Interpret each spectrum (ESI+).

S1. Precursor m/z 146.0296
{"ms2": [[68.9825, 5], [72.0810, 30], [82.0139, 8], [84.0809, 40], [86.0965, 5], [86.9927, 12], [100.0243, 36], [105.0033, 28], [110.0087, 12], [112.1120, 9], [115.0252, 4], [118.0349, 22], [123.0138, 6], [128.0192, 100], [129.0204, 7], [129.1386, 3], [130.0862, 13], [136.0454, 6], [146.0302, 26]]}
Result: Likely magnesium adduct ion: MgC3H8NO4+. RT = 0.2 min

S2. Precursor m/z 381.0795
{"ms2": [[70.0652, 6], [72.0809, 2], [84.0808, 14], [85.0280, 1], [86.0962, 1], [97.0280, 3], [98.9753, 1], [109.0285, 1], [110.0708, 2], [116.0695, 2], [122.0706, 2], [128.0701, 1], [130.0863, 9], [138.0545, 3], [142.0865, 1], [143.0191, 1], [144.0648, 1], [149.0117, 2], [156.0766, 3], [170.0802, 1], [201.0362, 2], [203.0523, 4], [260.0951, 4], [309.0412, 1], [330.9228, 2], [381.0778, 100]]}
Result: Small ions: 156.0766 C6H10N3O2+, 142.0865 C7H12NO2+, 130.0863 C6H12NO2+, 122.0706 C6H8N3+, 110.0708 C5H8N3+, 109.0285 C6H5O2+, 97.0280 C5H5O2+, 86.0962 C5H12N+, 85.0280 C4H5O2+, 84.0808 C5H10N+, 72.0809 C4H10N+, 70.0652 C4H8N+. RT = 0.3 min

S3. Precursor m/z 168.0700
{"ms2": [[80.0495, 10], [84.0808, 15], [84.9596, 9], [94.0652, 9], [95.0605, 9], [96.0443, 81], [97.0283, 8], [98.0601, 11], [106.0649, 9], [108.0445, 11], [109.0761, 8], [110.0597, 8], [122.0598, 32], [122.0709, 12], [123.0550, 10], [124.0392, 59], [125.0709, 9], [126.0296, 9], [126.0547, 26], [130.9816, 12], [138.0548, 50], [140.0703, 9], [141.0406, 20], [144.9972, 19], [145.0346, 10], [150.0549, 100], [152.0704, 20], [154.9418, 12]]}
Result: Small ions: 109.0761 C6H9N2+, 106.0649 C7H8N+, 95.0605 C5H7N2+, 94.0652 C6H8N+. RT = 0.3 min

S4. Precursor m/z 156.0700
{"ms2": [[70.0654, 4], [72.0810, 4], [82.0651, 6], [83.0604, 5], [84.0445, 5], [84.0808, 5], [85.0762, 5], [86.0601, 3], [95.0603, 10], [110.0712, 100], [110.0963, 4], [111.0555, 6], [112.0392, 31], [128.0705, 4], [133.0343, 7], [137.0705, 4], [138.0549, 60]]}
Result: Small ions: 95.0603 C5H7N2+, 85.0762 C4H9N2+, 82.0651 C5H8N+. RT = 0.3 min

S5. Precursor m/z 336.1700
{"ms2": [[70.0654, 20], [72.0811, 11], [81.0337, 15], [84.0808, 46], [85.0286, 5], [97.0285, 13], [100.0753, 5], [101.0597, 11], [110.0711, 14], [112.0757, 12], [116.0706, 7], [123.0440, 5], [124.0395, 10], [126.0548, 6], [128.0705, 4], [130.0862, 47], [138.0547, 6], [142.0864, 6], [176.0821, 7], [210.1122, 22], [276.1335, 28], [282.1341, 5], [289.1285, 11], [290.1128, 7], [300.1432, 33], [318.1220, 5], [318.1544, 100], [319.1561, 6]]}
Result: Small ions: 142.0864 C7H12NO2+, 138.0547 C7H8NO2+, 130.0862 C6H12NO2+, 126.0548 C6H8NO2+, 124.0395 C6H6NO2+, 123.0440 C7H7O2+, 116.0706 C5H10NO2+, 112.0757 C6H10NO+, 110.0711 C5H8N3+, 101.0597 C5H9O2+, 100.0753 C5H10NO+, 97.0285 C5H5O2+, 84.0808 C5H10N+, 81.0337 C5H5O+, 72.0811 C4H10N+, 70.0654 C4H8N+. RT = 0.3 min

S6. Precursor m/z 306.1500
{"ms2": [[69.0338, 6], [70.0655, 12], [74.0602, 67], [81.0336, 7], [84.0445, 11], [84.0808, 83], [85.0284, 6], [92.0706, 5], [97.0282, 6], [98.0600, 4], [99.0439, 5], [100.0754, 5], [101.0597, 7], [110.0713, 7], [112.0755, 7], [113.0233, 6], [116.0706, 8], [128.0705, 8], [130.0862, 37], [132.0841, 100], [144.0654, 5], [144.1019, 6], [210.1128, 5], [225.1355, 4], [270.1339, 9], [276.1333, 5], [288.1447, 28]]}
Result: Small ions: 144.1019 C7H14NO2+, 130.0862 C6H12NO2+, 128.0705 C6H10NO2+, 116.0706 C5H10NO2+, 113.0233 C5H5O3+, 112.0755 C6H10NO+, 110.0713 C5H8N3+, 101.0597 C5H9O2+, 99.0439 C5H7O2+, 97.0282 C5H5O2+, 85.0284 C4H5O2+, 84.0808 C5H10N+, 84.0445 C4H6NO+, 81.0336 C5H5O+, 74.0602 C3H8NO+, 70.0655 C4H8N+, 69.0338 C4H5O+. RT = 0.3 min

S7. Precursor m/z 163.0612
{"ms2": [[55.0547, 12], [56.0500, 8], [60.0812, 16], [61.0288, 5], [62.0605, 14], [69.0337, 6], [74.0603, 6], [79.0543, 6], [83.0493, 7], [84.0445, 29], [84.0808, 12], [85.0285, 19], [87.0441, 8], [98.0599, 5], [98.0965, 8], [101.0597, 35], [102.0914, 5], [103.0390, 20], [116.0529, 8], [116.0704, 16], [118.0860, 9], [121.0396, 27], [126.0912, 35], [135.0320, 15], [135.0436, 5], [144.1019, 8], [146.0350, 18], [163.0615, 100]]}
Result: Best ion formula, uncertain: C7H7N4O+. The call may need more than this one scan. RT = 0.3 min

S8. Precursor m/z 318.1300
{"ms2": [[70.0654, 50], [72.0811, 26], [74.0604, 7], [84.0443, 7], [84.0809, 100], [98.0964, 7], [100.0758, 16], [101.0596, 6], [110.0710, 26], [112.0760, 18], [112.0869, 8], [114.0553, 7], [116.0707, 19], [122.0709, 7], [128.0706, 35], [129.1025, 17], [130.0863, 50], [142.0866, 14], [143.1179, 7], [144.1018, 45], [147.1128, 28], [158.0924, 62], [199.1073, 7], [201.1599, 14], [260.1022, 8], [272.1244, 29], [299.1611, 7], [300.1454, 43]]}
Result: Precursor loses CH2O2 to 272.1244. Small ions: 158.0924 C6H12N3O2+, 147.1128 C6H15N2O2+, 144.1018 C7H14NO2+, 143.1179 C7H15N2O+, 142.0866 C7H12NO2+, 130.0863 C6H12NO2+, 129.1025 C6H13N2O+, 128.0706 C6H10NO2+, 122.0709 C6H8N3+, 116.0707 C5H10NO2+, 114.0553 C5H8NO2+, 112.0869 C5H10N3+, 112.0760 C6H10NO+, 110.0710 C5H8N3+, 101.0596 C5H9O2+, 100.0758 C5H10NO+, 98.0964 C6H12N+, 84.0809 C5H10N+, 84.0443 C4H6NO+, 74.0604 C3H8NO+, 72.0811 C4H10N+, 70.0654 C4H8N+. Tentative formulas, best first: C12H20N3O7+ (88% of fragment height); C13H24N3O2S2+ (91% of fragment height). RT = 0.3 min

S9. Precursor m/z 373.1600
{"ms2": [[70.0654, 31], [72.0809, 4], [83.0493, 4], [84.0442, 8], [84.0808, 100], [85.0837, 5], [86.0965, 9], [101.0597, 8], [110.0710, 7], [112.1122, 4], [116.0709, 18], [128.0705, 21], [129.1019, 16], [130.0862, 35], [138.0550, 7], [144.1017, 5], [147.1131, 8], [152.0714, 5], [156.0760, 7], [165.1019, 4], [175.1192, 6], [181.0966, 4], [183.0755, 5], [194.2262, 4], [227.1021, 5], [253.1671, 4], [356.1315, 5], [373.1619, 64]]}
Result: Small ions: 156.0760 C6H10N3O2+, 147.1131 C6H15N2O2+, 138.0550 C7H8NO2+, 130.0862 C6H12NO2+, 129.1019 C6H13N2O+, 128.0705 C6H10NO2+, 116.0709 C5H10NO2+, 110.0710 C5H8N3+, 101.0597 C5H9O2+, 86.0965 C5H12N+, 84.0808 C5H10N+, 84.0442 C4H6NO+, 70.0654 C4H8N+. RT = 0.3 min

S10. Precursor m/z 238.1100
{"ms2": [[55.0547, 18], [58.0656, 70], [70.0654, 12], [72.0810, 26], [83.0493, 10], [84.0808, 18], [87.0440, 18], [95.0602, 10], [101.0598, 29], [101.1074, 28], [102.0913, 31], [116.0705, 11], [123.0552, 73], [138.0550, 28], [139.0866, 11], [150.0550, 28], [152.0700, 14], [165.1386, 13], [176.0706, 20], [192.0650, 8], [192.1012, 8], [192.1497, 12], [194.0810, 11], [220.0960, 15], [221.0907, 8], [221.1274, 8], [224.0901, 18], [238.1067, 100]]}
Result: Small ions: 116.0705 C5H10NO2+, 102.0913 C5H12NO+, 101.0598 C5H9O2+, 95.0602 C5H7N2+, 87.0440 C4H7O2+, 84.0808 C5H10N+, 72.0810 C4H10N+, 70.0654 C4H8N+, 58.0656 C3H8N+, 55.0547 C4H7+. RT = 0.4 min

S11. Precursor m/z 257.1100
{"ms2": [[55.0546, 7, "C4H7+"], [70.0654, 100, "C4H8N+"], [82.0652, 6, "C5H8N+"], [84.0808, 23, "C5H10N+"], [98.0601, 7, "C5H8NO+"], [101.0596, 8, "C5H9O2+"], [104.1070, 36, "C5H14NO+"], [110.0965, 6, "C7H12N+"], [112.0757, 90, "C6H10NO+"], [115.0866, 7, "C5H11N2O+"], [126.0550, 13, "C6H8NO2+"], [128.0706, 11, "C6H10NO2+"], [130.0862, 7, "C6H12NO2+"], [133.0318, 12], [138.0548, 13, "C7H8NO2+"], [140.0698, 7, "C7H10NO2+"], [151.0628, 8], [154.0861, 8, "C8H12NO2+"], [157.0970, 6, "C7H13N2O2+"], [166.0737, 26, "C8H10N2O2+•"], [178.0976, 9], [196.1081, 10], [197.0919, 30, "C9H13N2O3+"], [211.1078, 5], [215.1026, 7, "C9H15N2O4+"], [239.1026, 6], [239.1377, 11], [257.1099, 15, "C9H18N2NaO5+ precursor"]]}
Result: Best ion formula, uncertain: C9H18N2NaO5+. Another ion of the same compound would help confirm this. RT = 0.4 min

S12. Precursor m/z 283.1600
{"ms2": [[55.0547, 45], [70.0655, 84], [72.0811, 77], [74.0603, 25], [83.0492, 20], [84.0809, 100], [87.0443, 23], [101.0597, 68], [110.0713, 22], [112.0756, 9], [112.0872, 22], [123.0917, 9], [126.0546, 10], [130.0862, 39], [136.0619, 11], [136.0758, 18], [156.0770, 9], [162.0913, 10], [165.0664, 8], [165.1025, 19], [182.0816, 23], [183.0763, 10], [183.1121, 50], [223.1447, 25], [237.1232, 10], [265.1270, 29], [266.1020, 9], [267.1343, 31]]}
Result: Small ions: 165.1025 C9H13N2O+, 136.0758 C8H10NO+, 123.0917 C7H11N2+, 112.0872 C5H10N3+, 112.0756 C6H10NO+, 110.0713 C5H8N3+, 84.0809 C5H10N+, 83.0492 C5H7O+, 74.0603 C3H8NO+, 72.0811 C4H10N+, 70.0655 C4H8N+, 55.0547 C4H7+. RT = 0.4 min

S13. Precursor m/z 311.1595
{"ms2": [[55.0547, 5, "C4H7+"], [70.0653, 26, "C4H8N+"], [72.0810, 5, "C4H10N+"], [84.0808, 40, "C5H10N+"], [86.0964, 4, "C5H12N+"], [101.0596, 18, "C5H9O2+"], [110.0711, 12], [112.0757, 5, "C6H10NO+"], [118.0862, 5, "C5H12NO2+"], [122.0712, 14], [128.0711, 4, "C6H10NO2+"], [130.0861, 6, "C6H12NO2+"], [136.0757, 6, "C8H10NO+"], [150.0548, 5, "C8H8NO2+"], [165.1025, 6, "C9H13N2O+"], [166.0611, 11], [194.0818, 5, "C10H12NO3+"], [198.1106, 4], [211.1062, 6], [213.1236, 7, "C10H17N2O3+"], [220.0956, 6], [265.1546, 5, "C14H21N2O3+"], [266.1850, 5], [267.1714, 6], [293.1125, 5], [293.1530, 6], [294.1349, 13], [311.1610, 100, "C15H23N2O5+ precursor"]]}
Result: Likely formula C15H22N2O5 ([M+H]+, ion C15H23N2O5+). RT = 0.5 min.
Possible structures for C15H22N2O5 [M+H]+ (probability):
NCCCCC(NC(Cc1ccc(O)cc1)C(=O)O)C(=O)O (0.41)
NCCCCCC(=O)NC(Cc1ccc(O)c(O)c1)C(=O)O (in silico) (0.07)
CC12C(=O)N(C(CCCN)C(=O)O)C(=O)C1(C)C1CCC2O1 (0.05)
not listed (0.47)

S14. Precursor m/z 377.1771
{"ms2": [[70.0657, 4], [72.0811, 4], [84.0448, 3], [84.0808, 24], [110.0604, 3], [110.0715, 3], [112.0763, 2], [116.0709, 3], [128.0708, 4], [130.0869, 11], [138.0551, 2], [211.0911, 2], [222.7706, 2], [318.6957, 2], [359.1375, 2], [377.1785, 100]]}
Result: Small ions: 138.0551 C7H8NO2+, 128.0708 C6H10NO2+, 116.0709 C5H10NO2+, 112.0763 C6H10NO+, 110.0715 C5H8N3+, 110.0604 C6H8NO+, 84.0808 C5H10N+, 84.0448 C4H6NO+, 72.0811 C4H10N+, 70.0657 C4H8N+. RT = 0.5 min

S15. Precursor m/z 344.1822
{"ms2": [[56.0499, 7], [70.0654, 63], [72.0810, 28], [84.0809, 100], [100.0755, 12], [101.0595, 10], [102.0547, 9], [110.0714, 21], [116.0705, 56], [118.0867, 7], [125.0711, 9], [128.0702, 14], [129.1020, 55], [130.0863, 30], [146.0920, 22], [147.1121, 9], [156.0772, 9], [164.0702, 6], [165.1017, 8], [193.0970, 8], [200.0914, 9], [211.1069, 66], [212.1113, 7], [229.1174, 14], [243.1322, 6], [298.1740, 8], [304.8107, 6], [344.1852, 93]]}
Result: Small ions: 147.1121 C6H15N2O2+, 146.0920 C5H12N3O2+, 130.0863 C6H12NO2+, 129.1020 C6H13N2O+, 125.0711 C6H9N2O+, 118.0867 C5H12NO2+, 116.0705 C5H10NO2+, 110.0714 C5H8N3+, 102.0547 C4H8NO2+, 101.0595 C5H9O2+, 100.0755 C5H10NO+, 84.0809 C5H10N+, 72.0810 C4H10N+, 70.0654 C4H8N+, 56.0499 C3H6N+. Tentative formulas, best first: C15H26N3O6+ (97% of fragment height). RT = 0.5 min

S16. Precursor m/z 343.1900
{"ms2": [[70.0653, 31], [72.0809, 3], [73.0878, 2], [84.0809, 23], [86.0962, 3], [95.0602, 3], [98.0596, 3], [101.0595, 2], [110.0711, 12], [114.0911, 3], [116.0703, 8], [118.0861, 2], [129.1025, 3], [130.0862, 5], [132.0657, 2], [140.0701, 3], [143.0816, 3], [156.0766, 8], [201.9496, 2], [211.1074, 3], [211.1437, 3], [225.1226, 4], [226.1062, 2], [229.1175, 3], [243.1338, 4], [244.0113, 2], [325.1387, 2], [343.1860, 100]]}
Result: Small ions: 156.0766 C6H10N3O2+, 143.0816 C6H11N2O2+, 132.0657 C5H10NO3+, 130.0862 C6H12NO2+, 129.1025 C6H13N2O+, 118.0861 C5H12NO2+, 116.0703 C5H10NO2+, 114.0911 C6H12NO+, 110.0711 C5H8N3+, 101.0595 C5H9O2+, 95.0602 C5H7N2+, 86.0962 C5H12N+, 84.0809 C5H10N+, 72.0809 C4H10N+, 70.0653 C4H8N+. RT = 0.5 min

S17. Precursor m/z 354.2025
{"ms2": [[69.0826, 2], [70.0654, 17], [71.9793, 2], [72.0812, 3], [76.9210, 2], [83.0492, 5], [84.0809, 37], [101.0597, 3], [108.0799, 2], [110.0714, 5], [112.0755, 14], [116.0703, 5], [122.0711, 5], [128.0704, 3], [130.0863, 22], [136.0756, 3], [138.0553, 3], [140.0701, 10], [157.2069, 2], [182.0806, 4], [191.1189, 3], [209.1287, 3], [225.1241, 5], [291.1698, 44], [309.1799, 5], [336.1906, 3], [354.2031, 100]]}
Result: Tentative formulas, best first: C17H28N3O5+ (97% of fragment height). If right, neutral C17H27N3O5, [M+H]+. Assuming C17H28N3O5+: fragment formulas: 336.1906 C17H26N3O4+, 309.1799 C16H25N2O4+, 291.1698 C16H23N2O3+, 225.1241 C11H17N2O3+, 209.1287 C11H17N2O2+, 182.0806 C9H12NO3+, 140.0701 C7H10NO2+, 138.0553 C7H8NO2+, 136.0756 C8H10NO+, 130.0863 C6H12NO2+, 128.0704 C6H10NO2+, 122.0711 C6H8N3+, 116.0703 C5H10NO2+, 112.0755 C6H10NO+, 110.0714 C5H8N3+, 108.0799 C7H10N+, 101.0597 C5H9O2+, 84.0809 C5H10N+, 83.0492 C5H7O+, 72.0812 C4H10N+, 70.0654 C4H8N+. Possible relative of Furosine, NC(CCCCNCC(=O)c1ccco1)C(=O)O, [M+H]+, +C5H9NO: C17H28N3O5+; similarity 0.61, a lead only. RT = 0.5 min

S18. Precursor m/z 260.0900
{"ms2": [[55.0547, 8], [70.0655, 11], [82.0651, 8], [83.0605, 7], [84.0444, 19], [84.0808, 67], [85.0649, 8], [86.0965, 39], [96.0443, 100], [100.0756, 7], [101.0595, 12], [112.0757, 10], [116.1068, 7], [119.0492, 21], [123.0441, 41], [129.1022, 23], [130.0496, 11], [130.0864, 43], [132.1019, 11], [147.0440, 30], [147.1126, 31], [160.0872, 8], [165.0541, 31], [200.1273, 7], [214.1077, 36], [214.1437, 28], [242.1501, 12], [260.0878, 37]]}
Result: Best ion formula, uncertain: C14H14NO4+. RT = 0.5 min

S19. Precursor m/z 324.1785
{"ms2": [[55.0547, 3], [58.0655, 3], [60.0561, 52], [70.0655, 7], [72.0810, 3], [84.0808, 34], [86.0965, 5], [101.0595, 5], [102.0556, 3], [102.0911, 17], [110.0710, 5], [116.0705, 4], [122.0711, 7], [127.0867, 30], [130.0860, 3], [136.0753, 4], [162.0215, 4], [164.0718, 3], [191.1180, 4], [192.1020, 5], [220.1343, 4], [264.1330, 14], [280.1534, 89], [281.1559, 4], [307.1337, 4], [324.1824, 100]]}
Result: Small ions: 136.0753 C8H10NO+, 127.0867 C6H11N2O+, 122.0711 C6H8N3+, 110.0710 C5H8N3+, 102.0911 C5H12NO+, 101.0595 C5H9O2+, 86.0965 C5H12N+, 84.0808 C5H10N+, 70.0655 C4H8N+. RT = 0.6 min

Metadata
Source: Mus musculus
Acquired on: Q Exactive
Preparation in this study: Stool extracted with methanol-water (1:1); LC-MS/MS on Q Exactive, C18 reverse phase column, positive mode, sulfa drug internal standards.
Treatment: BBS (control)
Sleep: ad libitum
Method: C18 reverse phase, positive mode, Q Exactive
Extract: methanol-water (1:1)
Latitude and longitude as deposited: 42.06 N, 87.67 W
Strain: C57BL/6N
Material: stool
Time: surgery
Project: ONR Primary - Stool
